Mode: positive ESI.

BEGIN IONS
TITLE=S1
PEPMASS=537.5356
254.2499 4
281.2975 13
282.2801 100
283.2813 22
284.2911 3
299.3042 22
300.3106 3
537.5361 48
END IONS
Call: [M+H]+ of C34H68N2O2; a weak lead is N-[2-(hexadecanoylamino)ethyl]hexadecanamide, CCCCCCCCCCCCCCCC(=O)NCCNC(=O)CCCCCCCCCCCCCCC or something close to it. This scan alone may not settle the call. Confidence 0.70. Retention time: 10.4 min.
Candidates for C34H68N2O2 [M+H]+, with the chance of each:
- N-[2-(hexadecanoylamino)ethyl]hexadecanamide, CCCCCCCCCCCCCCCC(=O)NCCNC(=O)CCCCCCCCCCCCCCC, p=70%
- other, p=30%
Fragment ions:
- 537.5361: C34H69N2O2+ (precursor)
- 299.3042: C18H39N2O+
- 282.2801: C18H36NO+

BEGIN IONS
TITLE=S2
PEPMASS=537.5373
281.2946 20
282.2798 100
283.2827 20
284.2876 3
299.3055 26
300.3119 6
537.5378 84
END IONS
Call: [M+H]+ of C34H68N2O2; a weak lead is N-[2-(hexadecanoylamino)ethyl]hexadecanamide, CCCCCCCCCCCCCCCC(=O)NCCNC(=O)CCCCCCCCCCCCCCC or something close to it. Likely class: Fatty Acyls. Confidence 0.68. Retention time: 10.5 min.
Candidates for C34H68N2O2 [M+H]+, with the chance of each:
- N-[2-(hexadecanoylamino)ethyl]hexadecanamide, CCCCCCCCCCCCCCCC(=O)NCCNC(=O)CCCCCCCCCCCCCCC, p=68%
- other, p=32%
Fragment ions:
- 537.5378: C34H69N2O2+ (precursor)
- 299.3055: C18H39N2O+
- 282.2798: C18H36NO+
- 281.2946: C18H37N2+

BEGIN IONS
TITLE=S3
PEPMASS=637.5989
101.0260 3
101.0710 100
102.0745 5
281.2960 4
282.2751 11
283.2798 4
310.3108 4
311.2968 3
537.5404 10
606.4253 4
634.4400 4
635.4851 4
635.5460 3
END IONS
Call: Reads as inorganic or metal-containing ion. This scan alone may not settle the call. Confidence 0.78. Retention time: 10.5 min.

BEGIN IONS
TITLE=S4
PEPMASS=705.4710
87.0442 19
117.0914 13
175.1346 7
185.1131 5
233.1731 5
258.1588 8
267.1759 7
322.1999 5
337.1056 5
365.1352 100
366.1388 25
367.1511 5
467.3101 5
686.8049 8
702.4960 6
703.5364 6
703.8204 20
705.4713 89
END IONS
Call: Small ions: 117.0914 C6H13O2+, 87.0442 C4H7O2+. No confident formula. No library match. Retention time: 10.4 min.

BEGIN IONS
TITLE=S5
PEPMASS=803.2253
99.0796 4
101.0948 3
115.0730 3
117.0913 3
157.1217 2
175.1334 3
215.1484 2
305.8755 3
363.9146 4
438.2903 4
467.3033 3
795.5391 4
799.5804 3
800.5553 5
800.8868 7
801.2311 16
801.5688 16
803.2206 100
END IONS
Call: Small ions: 117.0913 C6H13O2+. No confident formula. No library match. Retention time: 10.4 min.

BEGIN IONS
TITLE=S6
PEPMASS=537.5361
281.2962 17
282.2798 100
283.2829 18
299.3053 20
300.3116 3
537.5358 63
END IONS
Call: [M+H]+ of C34H68N2O2; a weak lead is N-[2-(hexadecanoylamino)ethyl]hexadecanamide, CCCCCCCCCCCCCCCC(=O)NCCNC(=O)CCCCCCCCCCCCCCC or something close to it. Likely class: Fatty Acyls. Confidence 0.68. Retention time: 10.5 min.
Candidates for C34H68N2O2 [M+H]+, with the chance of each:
- N-[2-(hexadecanoylamino)ethyl]hexadecanamide, CCCCCCCCCCCCCCCC(=O)NCCNC(=O)CCCCCCCCCCCCCCC, p=68%
- other, p=32%
Fragment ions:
- 537.5358: C34H69N2O2+ (precursor)
- 299.3053: C18H39N2O+
- 282.2798: C18H36NO+
- 281.2962: C18H37N2+

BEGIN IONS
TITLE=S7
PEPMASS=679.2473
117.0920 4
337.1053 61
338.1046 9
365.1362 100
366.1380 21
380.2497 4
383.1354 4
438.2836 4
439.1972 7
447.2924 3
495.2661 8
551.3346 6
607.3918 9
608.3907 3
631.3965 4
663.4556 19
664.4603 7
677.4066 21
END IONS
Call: Tentative composition C35H35N8O5S+. This scan alone may not settle the call. Confidence 0.73. Retention time: 10.4 min.
Candidates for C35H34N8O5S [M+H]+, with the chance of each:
- [C-]#[N+]C(=Cc1cc2c(s1)-c1ccc(N(C)CCOC(=O)NCc3ccc(COc4nc(N)nc5nc[nH]c45)cc3)cc1C2(C)C)C(=O)OC, p=13%
- COC(=O)C(C#N)=Cc1cc2c(s1)-c1ccc(N(C)CCOC(=O)NCc3ccc(COc4nc(N)nc5nc[nH]c45)cc3)cc1C2(C)C, p=8%
- other, p=79%

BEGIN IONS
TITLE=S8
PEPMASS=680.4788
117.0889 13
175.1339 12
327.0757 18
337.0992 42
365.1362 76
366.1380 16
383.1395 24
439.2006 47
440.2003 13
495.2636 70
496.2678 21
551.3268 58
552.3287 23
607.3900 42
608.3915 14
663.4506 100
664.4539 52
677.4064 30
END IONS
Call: [M+NH4]+ of C42H63O4P, probably Tris(2,4-di-tert-butylphenyl)phosphate, CC(C)(C)c1ccc(OP(=O)(Oc2ccc(C(C)(C)C)cc2C(C)(C)C)Oc2ccc(C(C)(C)C)cc2C(C)(C)C)c(C(C)(C)C)c1. Likely class: Organic phosphoric acids and derivatives. Confidence 0.79. Retention time: 10.3 min.
Candidates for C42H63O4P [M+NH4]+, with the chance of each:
- Tris(2,4-di-tert-butylphenyl)phosphate, CC(C)(C)c1ccc(OP(=O)(Oc2ccc(C(C)(C)C)cc2C(C)(C)C)Oc2ccc(C(C)(C)C)cc2C(C)(C)C)c(C(C)(C)C)c1, p=79%
- other, p=21%
Fragment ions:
- 663.4506: C42H64O4P+ loss of NH3
- 607.3900: C38H56O4P+ loss of C4H11N
- 551.3268: C34H48O4P+
- 495.2636: C30H40O4P+
- 440.2003: C25H31NO4P+
- 439.2006: C26H32O4P+
- 383.1395: C22H24O4P+
- 327.0757: C18H16O4P+

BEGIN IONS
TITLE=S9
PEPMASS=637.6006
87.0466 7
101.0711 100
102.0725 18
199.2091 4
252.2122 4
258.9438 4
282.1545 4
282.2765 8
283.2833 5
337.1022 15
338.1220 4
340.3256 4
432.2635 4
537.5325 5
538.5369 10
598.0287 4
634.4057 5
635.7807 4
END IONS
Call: Reads as inorganic or metal-containing ion. This scan alone may not settle the call. Confidence 0.78. Retention time: 10.5 min.

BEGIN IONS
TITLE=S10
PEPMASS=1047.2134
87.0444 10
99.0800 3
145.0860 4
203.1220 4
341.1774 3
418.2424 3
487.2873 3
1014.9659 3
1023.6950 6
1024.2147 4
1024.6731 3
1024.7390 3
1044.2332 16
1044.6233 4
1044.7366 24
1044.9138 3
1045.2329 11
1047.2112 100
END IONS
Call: Small ions: 145.0860 C7H13O3+, 87.0444 C4H7O2+. No confident formula. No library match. Retention time: 10.5 min.

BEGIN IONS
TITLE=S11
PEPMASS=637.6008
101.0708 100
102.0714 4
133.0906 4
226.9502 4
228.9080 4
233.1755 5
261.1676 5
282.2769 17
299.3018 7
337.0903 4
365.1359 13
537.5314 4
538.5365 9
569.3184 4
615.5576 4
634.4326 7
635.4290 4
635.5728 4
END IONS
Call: Reads as inorganic or metal-containing ion. This scan alone may not settle the call. Confidence 0.78. Retention time: 10.5 min.

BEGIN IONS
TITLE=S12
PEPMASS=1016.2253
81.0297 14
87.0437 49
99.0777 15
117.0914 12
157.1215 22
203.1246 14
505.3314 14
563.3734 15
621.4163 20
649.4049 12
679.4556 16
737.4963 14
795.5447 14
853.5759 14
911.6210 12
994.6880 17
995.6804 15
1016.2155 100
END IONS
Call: Small ions: 117.0914 C6H13O2+, 87.0437 C4H7O2+. No confident formula. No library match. Retention time: 10.3 min.

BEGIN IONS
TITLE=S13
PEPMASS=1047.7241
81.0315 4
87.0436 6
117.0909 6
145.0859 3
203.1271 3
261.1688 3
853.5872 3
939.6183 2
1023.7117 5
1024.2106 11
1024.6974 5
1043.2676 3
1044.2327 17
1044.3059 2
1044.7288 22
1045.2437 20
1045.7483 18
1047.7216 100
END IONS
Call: Small ions: 145.0859 C7H13O3+, 87.0436 C4H7O2+. No confident formula. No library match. Retention time: 10.5 min.

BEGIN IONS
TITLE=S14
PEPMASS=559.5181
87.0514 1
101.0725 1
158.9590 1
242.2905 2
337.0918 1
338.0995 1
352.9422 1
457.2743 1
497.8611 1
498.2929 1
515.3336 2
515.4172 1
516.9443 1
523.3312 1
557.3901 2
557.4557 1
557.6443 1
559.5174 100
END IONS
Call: The ion is C34H68N2NaO2+. Another ion of the same compound would help confirm this. Retention time: 10.4 min.

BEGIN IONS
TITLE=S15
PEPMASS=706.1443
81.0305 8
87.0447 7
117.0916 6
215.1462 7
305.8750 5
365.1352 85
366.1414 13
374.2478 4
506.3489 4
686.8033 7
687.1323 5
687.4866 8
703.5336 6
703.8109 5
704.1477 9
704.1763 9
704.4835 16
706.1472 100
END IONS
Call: Small ions: 117.0916 C6H13O2+, 87.0447 C4H7O2+. Candidate ion formulas, none certain: C31H32NO16S+ 0.21. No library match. Retention time: 10.4 min.

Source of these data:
Species: Homo sapiens
Acquired on: maXis
Preparation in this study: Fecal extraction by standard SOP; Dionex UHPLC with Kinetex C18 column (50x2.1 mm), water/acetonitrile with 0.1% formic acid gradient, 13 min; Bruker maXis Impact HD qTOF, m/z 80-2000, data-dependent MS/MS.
Material: feces
Project: Danone fermentation study
Accession: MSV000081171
